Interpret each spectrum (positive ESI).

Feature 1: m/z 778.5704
dominant (> 20 %): 184.0725
intermediate (5–20 %): 146.9801 185.0766 361.2750 [C26H35N+•] 387.2906 [C28H37N+•] 389.3028 [C25H41O3+] 577.5201 [C40H67NO+•] 599.5002 [C39H67O4+] 723.4905
minor (≤ 5 %): 362.2775 385.2696 775.6006
Call: C45H81NO7P+; most likely C45H80NO7P as [M+H]+. No structure assigned. Elutes at 509 s.

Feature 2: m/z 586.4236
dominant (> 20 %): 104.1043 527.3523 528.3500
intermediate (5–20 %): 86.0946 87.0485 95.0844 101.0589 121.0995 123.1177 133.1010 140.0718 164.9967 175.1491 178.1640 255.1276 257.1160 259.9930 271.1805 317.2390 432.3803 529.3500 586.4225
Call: Tentative composition C30H62NNaO6P+. A better scan would help confirm this. Elutes at 511 s.

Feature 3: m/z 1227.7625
dominant (> 20 %): 366.1408 367.1441
intermediate (5–20 %): 168.0701 204.1382 520.5191 528.1981 690.2349 782.5491 808.5958 844.6190
minor (≤ 5 %): 368.1389 [C28H18N+] 502.3000 521.5151 521.5480 538.5378 705.5544 760.5838 767.5629 768.5919 792.5931 [C46H82NO9+] 794.5935 1210.7703
Call: Tentative composition C60H111N2O23+. A better scan would help confirm this. Elutes at 511 s.
Possible structures for C60H110N2O23 [M+H]+ (probability): GA1 d18:1/16:0, CCCCCCCCCCCCCC=CC(O)C(COC1OC(CO)C(OC2OC(CO)C(OC3OC(CO)C(O)C(OC4OC(CO)C(O)C(O)C4O)C3NC(C)=O)C(O)C2O)C(O)C1O)NC(=O)CCCCCCCCCCCCCCC, p=0.09 | Gb4Cer d18:1/16:0, CCCCCCCCCCCCCC=CC(O)C(COC1OC(CO)C(OC2OC(CO)C(OC3OC(CO)C(O)C(OC4OC(CO)C(O)C(O)C4NC(C)=O)C3O)C(O)C2O)C(O)C1O)NC(=O)CCCCCCCCCCCCCCC, p=0.08 | GA1 d20:1/14:0, CCCCCCCCCCCCCCCC=CC(O)C(COC1OC(CO)C(OC2OC(CO)C(OC3OC(CO)C(O)C(OC4OC(CO)C(O)C(O)C4O)C3NC(C)=O)C(O)C2O)C(O)C1O)NC(=O)CCCCCCCCCCCCC, p=0.04 | GA1 d18:0/28:5, CCCCCCC=CCCCCCCCC(=O)NC(COC1OC(CO)C(OC2OC(CO)C(OC3OC(CO)C(O)C(OC4OC(CO)C(O)C(O)C4O)C3NC(C)=O)C(O)C2O)C(O)C1O)C(O)CCCCCCCCCCCCCCC, p=0.04 | GA1 d20:0/14:1, CCCCC=CCCCCCCCC(=O)NC(COC1OC(CO)C(OC2OC(CO)C(OC3OC(CO)C(O)C(OC4OC(CO)C(O)C(O)C4O)C3NC(C)=O)C(O)C2O)C(O)C1O)C(O)CCCCCCCCCCCCCCCCC, p=0.03 | other, p=0.72

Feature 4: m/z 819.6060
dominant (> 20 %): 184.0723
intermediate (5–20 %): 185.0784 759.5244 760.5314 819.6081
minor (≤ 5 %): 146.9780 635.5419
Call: Tentatively the lipid PC O-40:7 (C48H84NO7P, [M+H]+). The selected precursor is its M+1 isotope peak. Elutes at 516 s.

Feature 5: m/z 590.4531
dominant (> 20 %): 104.1055 [C5H14NO+] 124.9971 184.0715 590.4535 [C32H65NO6P+ (precursor)]
intermediate (5–20 %): 86.0961 [C5H12N+] 105.1096 588.4407
minor (≤ 5 %): 181.0235 [C5H10O5P+] 240.1036
Call: Tentatively the lipid LPC O-24:2 (C32H64NO6P, [M+H]+). Elutes at 520 s.

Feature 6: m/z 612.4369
dominant (> 20 %): 138.0540 [C7H8NO2+] 553.3573 [C29H55NaO6P+] 554.3624
intermediate (5–20 %): 104.1010 146.9821 [C4H4O4P+] 191.1762 264.2673 [C18H34N+] 282.2923 329.1453 [C14H27NaO5P+] 338.3382 [C22H44NO+] 474.1754 505.5428 555.3624
minor (≤ 5 %): 551.3073
Call: Tentatively the lipid LPC O-24:2 (C32H64NO6P, [M+Na]+). This ion alone may not settle the call. Elutes at 520 s.

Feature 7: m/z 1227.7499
dominant (> 20 %): 366.1394
intermediate (5–20 %): 124.9959 [C4HN2O3+] 138.0668 168.0606 204.0891 239.0885 [C12H15O5+] 265.3343 368.1449 471.2258 520.5005 603.5167 690.3071 735.5665 744.6127 746.5894 [C45H80NO7+] 760.5715 782.5619 783.5724 [C41H83O13+] 786.5977 [C44H84NO10+] 808.6001 862.6368 [C50H88NO10+] 1209.7245
Call: C60H111N2O23+; most likely C60H110N2O23 as [M+H]+. No structure assigned. Class: Sphingolipids. Elutes at 521 s.
Possible structures for C60H110N2O23 [M+H]+ (probability): Gb4Cer d18:1/16:0, CCCCCCCCCCCCCC=CC(O)C(COC1OC(CO)C(OC2OC(CO)C(OC3OC(CO)C(O)C(OC4OC(CO)C(O)C(O)C4NC(C)=O)C3O)C(O)C2O)C(O)C1O)NC(=O)CCCCCCCCCCCCCCC, p=0.15 | GA1 d18:1/16:0, CCCCCCCCCCCCCC=CC(O)C(COC1OC(CO)C(OC2OC(CO)C(OC3OC(CO)C(O)C(OC4OC(CO)C(O)C(O)C4O)C3NC(C)=O)C(O)C2O)C(O)C1O)NC(=O)CCCCCCCCCCCCCCC, p=0.11 | GA1 d20:0/14:1, CCCCC=CCCCCCCCC(=O)NC(COC1OC(CO)C(OC2OC(CO)C(OC3OC(CO)C(O)C(OC4OC(CO)C(O)C(O)C4O)C3NC(C)=O)C(O)C2O)C(O)C1O)C(O)CCCCCCCCCCCCCCCCC, p=0.04 | GA1 d18:0/28:5, CCCCCCC=CCCCCCCCC(=O)NC(COC1OC(CO)C(OC2OC(CO)C(OC3OC(CO)C(O)C(OC4OC(CO)C(O)C(O)C4O)C3NC(C)=O)C(O)C2O)C(O)C1O)C(O)CCCCCCCCCCCCCCC, p=0.04 | GA1 d18:0/32:6, CCCCCCCCCC=CCCCCC(=O)NC(COC1OC(CO)C(OC2OC(CO)C(OC3OC(CO)C(O)C(OC4OC(CO)C(O)C(O)C4O)C3NC(C)=O)C(O)C2O)C(O)C1O)C(O)CCCCCCCCCCCCCCC, p=0.04 | other, p=0.62

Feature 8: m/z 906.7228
dominant (> 20 %): 184.0725
intermediate (5–20 %): 283.0206 627.5336 [C41H71O4+] 629.5493 [C41H73O4+] 904.7258 906.7221 [C54H101NO7P+ (precursor)]
minor (≤ 5 %): 185.0749 263.2342 [C18H31O+] 348.2702 396.2967 403.2819 473.2759 481.2978 628.5314 648.6736 668.9521 724.4887 805.4681 837.6245 845.6464 902.6790 903.6935
Call: C54H101NO7P+; most likely C54H100NO7P as [M+H]+. No structure assigned. A better scan would help confirm this. Elutes at 523 s.

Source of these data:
Source: Homo sapiens
Instrument: maXis
Clinical group: cystic fibrosis
Method: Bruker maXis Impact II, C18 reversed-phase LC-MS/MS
Material: sputum
Extract: ethyl acetate and methanol
Project: Longitudinal CF Sputum Samples
Tags: Cystic Fibrosis
